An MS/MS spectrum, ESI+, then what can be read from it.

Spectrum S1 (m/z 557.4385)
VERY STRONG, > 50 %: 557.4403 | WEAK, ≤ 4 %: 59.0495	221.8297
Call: [M+Na]+ of C30H62O7; a weak lead is CCCCCCCCCCCCCCCCCCOCCOCCOCCOCCOCCOCCO or something close to it. Class: Organooxygen compounds. This ion alone may not settle the call. tR 8.9 min.
Peak assignments: 59.0495: C3H7O+; 557.4403: C30H62NaO7+ (precursor)

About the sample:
Source: Homo sapiens
Mass spectrometer: Q Exactive
Study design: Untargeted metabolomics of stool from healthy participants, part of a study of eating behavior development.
Method: C18 RP-UHPLC, Q Exactive, positive mode
Clinical group: healthy
Material: stool
Extract: ethanol-water (9:1)
Title: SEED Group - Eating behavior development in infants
